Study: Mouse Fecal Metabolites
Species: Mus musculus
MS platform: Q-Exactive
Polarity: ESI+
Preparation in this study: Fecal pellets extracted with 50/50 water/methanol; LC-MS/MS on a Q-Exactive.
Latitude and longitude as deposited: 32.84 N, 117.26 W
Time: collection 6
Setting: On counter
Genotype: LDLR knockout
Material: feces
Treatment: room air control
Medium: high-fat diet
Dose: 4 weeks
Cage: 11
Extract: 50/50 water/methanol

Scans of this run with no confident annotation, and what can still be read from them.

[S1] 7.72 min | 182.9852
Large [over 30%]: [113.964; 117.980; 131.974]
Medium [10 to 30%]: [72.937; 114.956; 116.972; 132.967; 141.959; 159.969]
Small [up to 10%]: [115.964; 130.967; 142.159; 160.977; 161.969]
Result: Likely inorganic or metal-containing ion.

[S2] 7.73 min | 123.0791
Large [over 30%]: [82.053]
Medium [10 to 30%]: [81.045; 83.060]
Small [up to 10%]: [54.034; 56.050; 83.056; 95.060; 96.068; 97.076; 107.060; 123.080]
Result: Fragments with one fitting formula: 83.060 C4H7N2+, 81.045 C4H5N2+. Formula: undetermined. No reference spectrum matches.

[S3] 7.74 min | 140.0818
Large [over 30%]: [98.071 [C4H8N3+ (C2H2O lost)]; 116.972; 122.071 [C6H8N3+ (H2O lost)]; 140.082 [C6H10N3O+ precursor]]
Medium [10 to 30%]: [58.029 [C2H4NO+ (C4H6N2 lost)]; 95.060 [C5H7N2+ (CH3NO lost)]; 97.076 [C5H9N2+ (HNCO lost)]; 99.055 [C4H7N2O+ (C2H3N lost)]; 113.964; 131.974]
Small [up to 10%]: [72.937; 99.092; 118.967; 123.092]
Result: Likely formula C6H9N3O ([M+H]+, ion C6H10N3O+).

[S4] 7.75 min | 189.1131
Large [over 30%]: [67.029 [C3H3N2+]; 107.060 [C6H7N2+ (C4H6N2 lost)]; 148.087 [C8H10N3+ (C2H3N lost)]; 149.084; 167.006; 189.113 [C10H13N4+ precursor]]
Medium [10 to 30%]: [80.050 [C5H6N+]; 106.904; 108.057 [C5H6N3+ (C5H7N lost)]; 108.904; 124.087 [C6H10N3+ (C4H3N lost)]; 148.996; 149.931; 165.011]
Result: Ion formula probably C10H13N4+. This scan alone may not settle the call.

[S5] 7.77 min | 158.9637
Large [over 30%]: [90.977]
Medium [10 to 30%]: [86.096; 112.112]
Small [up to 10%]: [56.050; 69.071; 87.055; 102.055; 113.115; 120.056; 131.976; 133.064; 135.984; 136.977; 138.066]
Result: Likely iron adduct ion: FeC6H3N2+. This scan alone may not settle the call.

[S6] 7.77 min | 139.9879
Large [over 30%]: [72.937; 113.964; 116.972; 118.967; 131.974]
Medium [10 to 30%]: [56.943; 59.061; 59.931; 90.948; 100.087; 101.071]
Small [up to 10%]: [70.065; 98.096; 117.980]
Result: Likely inorganic or metal-containing ion.

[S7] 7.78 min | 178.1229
Large [over 30%]: [119.049 [C8H7O+ (C3H9N lost)]; 155.975; 178.123 [C11H16NO+ precursor]]
Medium [10 to 30%]: [58.066 [C3H8N+]; 91.054 [C7H7+ (C4H9NO lost)]; 137.082]
Small [up to 10%]: [102.948; 116.972; 120.054; 132.960; 136.087; 137.964; 139.990; 141.959]
Result: Likely formula C11H16NO ([M]+, ion C11H16NO+).
Ranked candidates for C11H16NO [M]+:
- trimethyl(phenacyl)azanium, C[N+](C)(C)CC(=O)c1ccccc1: 25%
- (3-formylphenyl)methyl-trimethylazanium, C[N+](C)(C)Cc1cccc(C=O)c1: 4%
- (2-formylphenyl)methyl-trimethylazanium, C[N+](C)(C)Cc1ccccc1C=O: 3%
- none of these: 68%

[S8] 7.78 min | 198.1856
Large [over 30%]: [74.097 [C4H12N+]; 100.076 [C5H10NO+ (C7H14 lost)]; 198.185 [C12H24NO+ precursor]]
Medium [10 to 30%]: [83.086 [C6H11+]; 115.966; 128.951; 146.963; 156.175 [C10H22N+ (C2H2O lost)]; 158.961]
Small [up to 10%]: [60.045 [C2H6NO+]; 69.071 [C5H9+]; 72.045 [C3H6NO+]; 90.977; 139.150]
Result: Likely formula C12H23NO ([M+H]+, ion C12H24NO+).

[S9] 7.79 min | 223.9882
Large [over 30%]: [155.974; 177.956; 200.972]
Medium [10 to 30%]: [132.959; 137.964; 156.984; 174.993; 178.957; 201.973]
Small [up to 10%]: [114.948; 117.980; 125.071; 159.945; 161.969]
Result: Likely inorganic or metal-containing ion.

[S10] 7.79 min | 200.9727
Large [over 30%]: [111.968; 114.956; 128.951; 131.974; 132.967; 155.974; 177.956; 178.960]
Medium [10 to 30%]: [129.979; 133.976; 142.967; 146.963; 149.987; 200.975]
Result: Likely inorganic or metal-containing ion.

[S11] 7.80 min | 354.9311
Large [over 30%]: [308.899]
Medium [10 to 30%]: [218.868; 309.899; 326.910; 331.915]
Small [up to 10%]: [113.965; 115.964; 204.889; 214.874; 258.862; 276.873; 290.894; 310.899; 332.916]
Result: Likely inorganic or metal-containing ion.

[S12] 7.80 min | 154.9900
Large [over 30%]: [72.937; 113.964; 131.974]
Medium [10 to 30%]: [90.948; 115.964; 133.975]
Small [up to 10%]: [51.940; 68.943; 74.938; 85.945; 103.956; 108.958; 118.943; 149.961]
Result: Likely inorganic or metal-containing ion.

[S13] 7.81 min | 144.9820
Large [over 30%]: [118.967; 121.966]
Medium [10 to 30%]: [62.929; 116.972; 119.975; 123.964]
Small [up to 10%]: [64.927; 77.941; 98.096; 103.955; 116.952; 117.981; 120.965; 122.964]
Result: Likely inorganic or metal-containing ion.

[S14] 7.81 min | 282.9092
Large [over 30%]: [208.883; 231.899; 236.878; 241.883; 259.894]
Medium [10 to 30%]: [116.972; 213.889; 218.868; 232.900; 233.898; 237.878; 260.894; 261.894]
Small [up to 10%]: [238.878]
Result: Likely inorganic or metal-containing ion.

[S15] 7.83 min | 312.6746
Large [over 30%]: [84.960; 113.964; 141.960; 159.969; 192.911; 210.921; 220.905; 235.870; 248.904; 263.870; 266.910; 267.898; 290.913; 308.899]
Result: Likely inorganic or metal-containing ion.

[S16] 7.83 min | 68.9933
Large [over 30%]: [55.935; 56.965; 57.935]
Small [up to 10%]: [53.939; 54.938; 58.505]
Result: Likely inorganic or metal-containing ion.

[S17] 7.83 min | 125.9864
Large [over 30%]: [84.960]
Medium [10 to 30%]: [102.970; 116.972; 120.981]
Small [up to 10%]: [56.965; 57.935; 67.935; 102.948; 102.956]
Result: Likely inorganic or metal-containing ion.

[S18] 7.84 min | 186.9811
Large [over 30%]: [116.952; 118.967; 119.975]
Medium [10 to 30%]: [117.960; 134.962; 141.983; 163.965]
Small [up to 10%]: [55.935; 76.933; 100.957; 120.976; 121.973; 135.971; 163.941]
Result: Likely inorganic or metal-containing ion.

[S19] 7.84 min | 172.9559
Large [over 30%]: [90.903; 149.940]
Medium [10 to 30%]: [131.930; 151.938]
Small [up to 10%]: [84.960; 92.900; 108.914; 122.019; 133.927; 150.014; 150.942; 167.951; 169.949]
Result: Likely inorganic or metal-containing ion.

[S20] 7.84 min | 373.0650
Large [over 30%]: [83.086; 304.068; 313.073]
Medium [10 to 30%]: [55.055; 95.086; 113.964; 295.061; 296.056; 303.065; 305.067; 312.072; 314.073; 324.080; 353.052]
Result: Fragments with one fitting formula: 95.086 C7H11+, 83.086 C6H11+, 55.055 C4H7+. Formula: undetermined. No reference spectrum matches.

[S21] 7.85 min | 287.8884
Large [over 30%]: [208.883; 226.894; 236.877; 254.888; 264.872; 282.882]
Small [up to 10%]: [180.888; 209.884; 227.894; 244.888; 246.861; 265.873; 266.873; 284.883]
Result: Likely inorganic or metal-containing ion.

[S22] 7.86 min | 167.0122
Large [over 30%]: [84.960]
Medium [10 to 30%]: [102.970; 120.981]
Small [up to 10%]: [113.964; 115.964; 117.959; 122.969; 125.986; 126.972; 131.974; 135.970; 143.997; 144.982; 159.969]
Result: Likely inorganic or metal-containing ion.

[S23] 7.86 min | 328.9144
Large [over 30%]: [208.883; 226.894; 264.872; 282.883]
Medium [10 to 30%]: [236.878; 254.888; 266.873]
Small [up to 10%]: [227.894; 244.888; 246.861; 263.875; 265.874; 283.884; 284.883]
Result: Likely inorganic or metal-containing ion.

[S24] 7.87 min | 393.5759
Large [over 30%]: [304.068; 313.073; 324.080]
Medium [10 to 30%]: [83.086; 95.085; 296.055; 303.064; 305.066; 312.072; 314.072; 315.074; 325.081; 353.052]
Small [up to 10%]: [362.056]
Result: Fragments with one fitting formula: 95.085 C7H11+, 83.086 C6H11+. Formula: undetermined. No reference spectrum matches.

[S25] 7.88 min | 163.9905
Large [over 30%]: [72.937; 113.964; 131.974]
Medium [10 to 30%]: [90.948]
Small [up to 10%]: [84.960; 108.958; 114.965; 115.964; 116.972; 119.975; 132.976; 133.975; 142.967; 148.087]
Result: Likely inorganic or metal-containing ion.

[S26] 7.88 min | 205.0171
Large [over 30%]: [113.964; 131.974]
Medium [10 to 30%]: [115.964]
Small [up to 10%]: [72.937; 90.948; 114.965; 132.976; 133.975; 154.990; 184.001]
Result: Likely inorganic or metal-containing ion.

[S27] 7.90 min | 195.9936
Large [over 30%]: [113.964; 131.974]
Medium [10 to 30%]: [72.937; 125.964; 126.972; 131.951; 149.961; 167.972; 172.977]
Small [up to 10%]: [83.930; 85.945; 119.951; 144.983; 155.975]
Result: Likely inorganic or metal-containing ion.

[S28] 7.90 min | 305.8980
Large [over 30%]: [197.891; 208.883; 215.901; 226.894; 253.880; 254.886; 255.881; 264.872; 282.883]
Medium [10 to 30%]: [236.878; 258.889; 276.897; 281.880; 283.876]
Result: Likely inorganic or metal-containing ion.

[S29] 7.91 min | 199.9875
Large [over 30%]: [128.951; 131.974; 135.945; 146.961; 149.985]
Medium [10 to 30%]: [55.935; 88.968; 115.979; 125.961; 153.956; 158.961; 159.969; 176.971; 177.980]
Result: Likely inorganic or metal-containing ion.
